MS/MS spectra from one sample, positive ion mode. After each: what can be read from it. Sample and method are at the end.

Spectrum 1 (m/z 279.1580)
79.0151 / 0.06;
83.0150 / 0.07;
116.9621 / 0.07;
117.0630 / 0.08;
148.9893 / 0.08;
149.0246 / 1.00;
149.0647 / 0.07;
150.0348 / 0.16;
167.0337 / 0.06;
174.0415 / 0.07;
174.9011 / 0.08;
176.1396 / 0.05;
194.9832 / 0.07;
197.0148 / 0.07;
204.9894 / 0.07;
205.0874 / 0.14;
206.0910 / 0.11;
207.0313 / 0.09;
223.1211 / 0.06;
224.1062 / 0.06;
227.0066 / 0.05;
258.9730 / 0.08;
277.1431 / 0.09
Composition C16H23O4+; not identified further. RT = 5.1 min

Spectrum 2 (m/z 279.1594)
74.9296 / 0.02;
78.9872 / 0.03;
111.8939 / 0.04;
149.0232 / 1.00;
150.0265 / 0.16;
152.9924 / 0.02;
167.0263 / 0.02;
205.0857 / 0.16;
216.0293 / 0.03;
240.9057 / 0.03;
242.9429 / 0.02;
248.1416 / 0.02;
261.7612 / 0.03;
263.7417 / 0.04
Tentatively Dibutyl phthalate, CCCCOC(=O)c1ccccc1C(=O)OCCCC or a related isomer (C16H22O4, [M+H]+). Confidence 0.60. RT = 5.1 min.
Chance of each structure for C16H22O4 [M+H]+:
  Dibutyl phthalate, CCCCOC(=O)c1ccccc1C(=O)OCCCC (0.39)
  Butyl isobutyl phthalate, CCCCOC(=O)c1ccccc1C(=O)OCC(C)C (0.16)
  Diisobutyl phthalate, CC(C)COC(=O)c1ccccc1C(=O)OCC(C)C (0.06)
  Octyl hydrogen phthalate, CCCCCCCCOC(=O)c1ccccc1C(=O)O (0.04)
  other (0.35)
Assigned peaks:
  205.0857 C12H13O3+
  149.0232 C8H5O3+

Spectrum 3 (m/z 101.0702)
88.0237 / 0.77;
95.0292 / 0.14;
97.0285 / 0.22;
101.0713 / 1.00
Tentative composition C4H9N2O+. A better scan would help confirm this. RT = 5.2 min

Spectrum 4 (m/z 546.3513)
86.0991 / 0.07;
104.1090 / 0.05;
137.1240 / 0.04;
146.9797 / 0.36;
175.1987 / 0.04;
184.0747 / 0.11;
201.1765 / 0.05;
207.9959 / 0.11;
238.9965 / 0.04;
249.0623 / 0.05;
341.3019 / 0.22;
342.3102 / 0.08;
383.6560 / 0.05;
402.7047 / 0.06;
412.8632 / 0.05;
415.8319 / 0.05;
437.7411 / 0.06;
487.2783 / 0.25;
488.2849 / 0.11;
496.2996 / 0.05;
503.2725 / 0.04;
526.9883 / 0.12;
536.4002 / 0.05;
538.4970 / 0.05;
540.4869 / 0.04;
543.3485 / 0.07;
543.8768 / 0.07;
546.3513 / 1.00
Tentative composition C26H54NNaO7P+. RT = 5.2 min

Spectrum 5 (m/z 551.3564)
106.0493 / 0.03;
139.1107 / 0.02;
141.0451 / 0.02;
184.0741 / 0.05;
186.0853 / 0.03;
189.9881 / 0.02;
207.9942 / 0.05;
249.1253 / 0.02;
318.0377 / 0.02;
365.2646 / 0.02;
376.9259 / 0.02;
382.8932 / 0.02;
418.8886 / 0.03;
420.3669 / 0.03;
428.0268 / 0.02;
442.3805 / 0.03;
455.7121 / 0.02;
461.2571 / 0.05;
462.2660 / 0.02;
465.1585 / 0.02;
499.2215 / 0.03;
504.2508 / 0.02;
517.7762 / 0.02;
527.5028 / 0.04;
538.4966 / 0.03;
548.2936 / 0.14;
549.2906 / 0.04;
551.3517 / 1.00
Small ions: 106.0493 C3H8NO3+. RT = 5.4 min

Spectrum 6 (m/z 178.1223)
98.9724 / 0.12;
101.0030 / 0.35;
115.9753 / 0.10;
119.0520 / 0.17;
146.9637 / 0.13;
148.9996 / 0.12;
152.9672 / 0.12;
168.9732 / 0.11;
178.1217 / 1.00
Tentative composition C11H16NO+. Some main peaks are unassigned, so the spectrum may be mixed. RT = 5.4 min

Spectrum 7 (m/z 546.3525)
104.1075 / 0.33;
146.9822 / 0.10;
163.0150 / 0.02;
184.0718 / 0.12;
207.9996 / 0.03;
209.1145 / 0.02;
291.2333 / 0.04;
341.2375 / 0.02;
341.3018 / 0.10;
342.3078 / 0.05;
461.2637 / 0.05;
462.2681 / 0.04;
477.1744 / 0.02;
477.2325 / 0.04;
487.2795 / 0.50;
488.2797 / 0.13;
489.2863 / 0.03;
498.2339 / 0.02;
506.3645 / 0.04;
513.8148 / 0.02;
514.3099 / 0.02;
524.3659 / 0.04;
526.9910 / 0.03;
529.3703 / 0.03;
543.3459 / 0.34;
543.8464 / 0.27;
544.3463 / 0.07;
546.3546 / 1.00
Likely the lipid LPC 18:0 (C26H54NO7P, [M+Na]+). Confidence 0.84. RT = 5.4 min.
Assigned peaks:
  546.3546 C26H54NNaO7P+ precursor
  487.2795 C23H45NaO7P+
  461.2637 C21H43NaO7P+
  209.1145 C10H18NaO3+
  184.0718 C9H12O4+•
  146.9822 C2H5NaO4P+
  104.1075 C5H14NO+

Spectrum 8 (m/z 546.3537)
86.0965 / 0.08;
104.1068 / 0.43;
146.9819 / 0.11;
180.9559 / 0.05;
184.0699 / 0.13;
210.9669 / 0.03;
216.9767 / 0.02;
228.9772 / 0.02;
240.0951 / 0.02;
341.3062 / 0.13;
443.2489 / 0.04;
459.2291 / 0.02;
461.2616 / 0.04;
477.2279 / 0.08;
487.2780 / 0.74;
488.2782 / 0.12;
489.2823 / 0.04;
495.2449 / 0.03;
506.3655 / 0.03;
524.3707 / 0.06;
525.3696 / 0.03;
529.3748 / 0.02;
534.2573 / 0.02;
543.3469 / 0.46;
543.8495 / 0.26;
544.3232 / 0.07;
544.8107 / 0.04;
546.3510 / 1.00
Likely the lipid LPC 18:0 (C26H54NO7P, [M+Na]+). Confidence 0.84. RT = 5.4 min.
Assigned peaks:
  546.3510 C26H54NNaO7P+ precursor
  487.2780 C23H45NaO7P+
  461.2616 C21H43NaO7P+
  146.9819 C2H5NaO4P+
  104.1068 C5H14NO+
  86.0965 C5H12N+

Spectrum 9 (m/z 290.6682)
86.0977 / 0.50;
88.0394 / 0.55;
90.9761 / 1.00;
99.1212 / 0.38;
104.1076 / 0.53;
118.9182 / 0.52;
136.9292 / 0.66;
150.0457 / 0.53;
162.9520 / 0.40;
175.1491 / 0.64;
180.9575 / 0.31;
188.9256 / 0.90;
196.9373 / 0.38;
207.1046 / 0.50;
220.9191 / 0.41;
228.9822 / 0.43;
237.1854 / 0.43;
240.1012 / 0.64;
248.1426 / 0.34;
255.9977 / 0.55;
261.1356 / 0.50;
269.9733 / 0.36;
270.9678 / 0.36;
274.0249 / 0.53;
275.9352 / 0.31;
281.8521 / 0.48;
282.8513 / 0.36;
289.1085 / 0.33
Small ions: 88.0394 C3H6NO2+. RT = 5.4 min

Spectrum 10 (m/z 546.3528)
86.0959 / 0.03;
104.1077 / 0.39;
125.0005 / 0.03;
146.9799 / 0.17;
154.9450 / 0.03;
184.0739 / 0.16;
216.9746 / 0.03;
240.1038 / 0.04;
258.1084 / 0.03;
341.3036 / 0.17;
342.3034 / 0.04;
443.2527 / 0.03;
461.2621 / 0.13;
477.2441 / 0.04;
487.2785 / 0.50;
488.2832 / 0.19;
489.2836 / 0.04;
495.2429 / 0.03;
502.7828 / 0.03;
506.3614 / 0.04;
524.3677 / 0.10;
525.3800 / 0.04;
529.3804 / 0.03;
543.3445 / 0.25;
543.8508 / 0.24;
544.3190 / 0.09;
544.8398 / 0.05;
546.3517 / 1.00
Likely the lipid LPC 18:0 (C26H54NO7P, [M+Na]+). RT = 5.5 min

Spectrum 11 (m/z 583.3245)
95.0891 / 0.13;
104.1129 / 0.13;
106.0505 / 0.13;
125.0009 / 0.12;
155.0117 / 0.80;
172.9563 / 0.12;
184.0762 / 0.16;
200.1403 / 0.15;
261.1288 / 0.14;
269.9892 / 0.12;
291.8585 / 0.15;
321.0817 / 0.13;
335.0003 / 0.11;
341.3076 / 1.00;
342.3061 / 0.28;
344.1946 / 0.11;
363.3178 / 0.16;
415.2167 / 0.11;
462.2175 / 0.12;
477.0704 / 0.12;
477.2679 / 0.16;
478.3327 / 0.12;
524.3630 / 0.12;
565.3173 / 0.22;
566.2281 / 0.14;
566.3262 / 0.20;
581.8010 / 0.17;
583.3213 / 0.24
Tentative composition C27H52O11P+. Another ion of the same compound would help confirm this. RT = 5.5 min

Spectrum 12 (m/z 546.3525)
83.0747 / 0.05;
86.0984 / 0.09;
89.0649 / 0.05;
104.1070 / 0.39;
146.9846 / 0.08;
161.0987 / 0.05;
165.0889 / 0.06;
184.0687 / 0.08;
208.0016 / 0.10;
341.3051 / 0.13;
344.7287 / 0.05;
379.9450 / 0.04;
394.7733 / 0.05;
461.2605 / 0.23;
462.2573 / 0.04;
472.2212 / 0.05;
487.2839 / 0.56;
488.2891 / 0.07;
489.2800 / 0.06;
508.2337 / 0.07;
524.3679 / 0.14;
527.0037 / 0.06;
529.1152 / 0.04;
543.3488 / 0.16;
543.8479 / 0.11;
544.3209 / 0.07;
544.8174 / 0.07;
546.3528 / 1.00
Composition C26H54NNaO7P+; not identified further. RT = 5.5 min

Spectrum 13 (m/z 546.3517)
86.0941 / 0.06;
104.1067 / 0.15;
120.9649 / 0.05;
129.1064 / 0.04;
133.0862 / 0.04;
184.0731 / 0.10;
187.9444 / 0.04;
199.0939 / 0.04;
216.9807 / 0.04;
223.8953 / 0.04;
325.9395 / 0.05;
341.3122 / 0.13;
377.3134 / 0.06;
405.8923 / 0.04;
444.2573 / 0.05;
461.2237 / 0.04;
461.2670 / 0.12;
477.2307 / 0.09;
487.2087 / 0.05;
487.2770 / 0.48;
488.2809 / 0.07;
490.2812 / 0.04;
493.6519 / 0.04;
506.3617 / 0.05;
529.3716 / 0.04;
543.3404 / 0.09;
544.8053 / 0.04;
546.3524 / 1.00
A weak lead: LPC 18:0, C26H54NO7P, [M+Na]+. Confidence 0.56. RT = 5.5 min.
Assigned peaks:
  546.3524 C26H54NNaO7P+ precursor
  506.3617 C26H53NO6P+
  487.2770 C23H45NaO7P+
  199.0939 C8H16NaO4+
  104.1067 C5H14NO+

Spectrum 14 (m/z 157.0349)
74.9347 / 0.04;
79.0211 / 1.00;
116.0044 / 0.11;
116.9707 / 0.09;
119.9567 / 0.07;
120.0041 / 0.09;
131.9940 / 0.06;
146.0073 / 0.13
Tentative composition C4H13O2S2+. Confidence 0.89. RT = 5.6 min.
Assigned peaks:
  79.0211 C2H7OS+

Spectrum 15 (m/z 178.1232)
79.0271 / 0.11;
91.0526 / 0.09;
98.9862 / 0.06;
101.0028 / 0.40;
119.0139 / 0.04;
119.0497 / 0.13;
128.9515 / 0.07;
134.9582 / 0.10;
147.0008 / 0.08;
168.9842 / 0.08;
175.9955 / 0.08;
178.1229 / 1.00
Tentative composition C11H16NO+. A better scan would help confirm this. RT = 5.6 min

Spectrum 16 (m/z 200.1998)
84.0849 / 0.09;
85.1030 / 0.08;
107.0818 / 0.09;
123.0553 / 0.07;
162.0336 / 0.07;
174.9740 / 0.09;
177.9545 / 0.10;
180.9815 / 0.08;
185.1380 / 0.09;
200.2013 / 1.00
Tentative composition C12H26NO+. A better scan would help confirm this. RT = 5.7 min

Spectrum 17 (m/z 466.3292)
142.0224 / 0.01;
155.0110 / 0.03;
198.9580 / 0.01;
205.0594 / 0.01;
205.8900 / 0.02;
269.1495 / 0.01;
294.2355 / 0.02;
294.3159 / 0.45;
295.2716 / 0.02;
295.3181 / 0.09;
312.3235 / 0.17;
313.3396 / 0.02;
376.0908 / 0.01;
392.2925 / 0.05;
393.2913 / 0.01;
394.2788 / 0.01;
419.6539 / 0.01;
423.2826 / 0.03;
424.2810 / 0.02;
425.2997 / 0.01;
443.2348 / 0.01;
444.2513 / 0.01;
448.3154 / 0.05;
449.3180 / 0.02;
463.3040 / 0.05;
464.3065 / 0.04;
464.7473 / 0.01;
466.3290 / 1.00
A weak lead: LPE O-18:1, C23H48NO6P, [M+H]+. A better scan would help confirm this. Confidence 0.69. RT = 5.7 min.
Assigned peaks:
  466.3290 C23H49NO6P+ precursor
  448.3154 C23H47NO5P+
  424.2810 C20H43NO6P+
  392.2925 C20H43NO4P+
  294.3159 C20H40N+
  155.0110 C3H8O5P+

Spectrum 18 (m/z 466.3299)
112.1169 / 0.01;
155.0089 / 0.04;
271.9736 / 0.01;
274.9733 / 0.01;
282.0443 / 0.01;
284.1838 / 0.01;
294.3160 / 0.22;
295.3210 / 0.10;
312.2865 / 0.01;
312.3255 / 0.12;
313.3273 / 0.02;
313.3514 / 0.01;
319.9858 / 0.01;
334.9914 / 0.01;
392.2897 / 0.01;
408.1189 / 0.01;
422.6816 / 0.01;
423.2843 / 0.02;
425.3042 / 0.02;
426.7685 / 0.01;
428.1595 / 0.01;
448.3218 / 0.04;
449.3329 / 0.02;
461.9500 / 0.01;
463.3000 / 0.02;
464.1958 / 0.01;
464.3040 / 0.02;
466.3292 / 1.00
A weak lead: LPE O-18:1, C23H48NO6P, [M+H]+. A better scan would help confirm this. Confidence 0.69. RT = 5.7 min.
Assigned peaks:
  466.3292 C23H49NO6P+ precursor
  423.2843 C21H44O6P+
  392.2897 C20H43NO4P+
  312.3255 C20H42NO+
  294.3160 C20H40N+

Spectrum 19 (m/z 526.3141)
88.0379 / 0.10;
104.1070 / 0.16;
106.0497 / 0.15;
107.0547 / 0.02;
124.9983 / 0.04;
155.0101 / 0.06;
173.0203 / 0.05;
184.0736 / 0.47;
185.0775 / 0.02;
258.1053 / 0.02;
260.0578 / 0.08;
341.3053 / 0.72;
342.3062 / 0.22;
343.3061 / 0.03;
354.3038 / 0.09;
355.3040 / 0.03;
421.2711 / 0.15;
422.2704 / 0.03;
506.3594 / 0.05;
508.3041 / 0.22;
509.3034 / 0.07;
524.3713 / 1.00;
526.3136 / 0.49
Composition C24H49NO9P+; not identified further. Confidence 1.00. RT = 5.8 min.
Assigned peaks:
  526.3136 C24H49NO9P+ precursor
  508.3041 C24H47NO8P+
  421.2711 C21H42O6P+
  341.3053 C21H41O3+
  184.0736 C5H15NO4P+
  173.0203 C3H10O6P+
  155.0101 C3H8O5P+
  106.0497 C3H8NO3+
  104.1070 C5H14NO+

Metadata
Species: Mus musculus
Acquired on: maXis
Health: autism spectrum disorder model
Study: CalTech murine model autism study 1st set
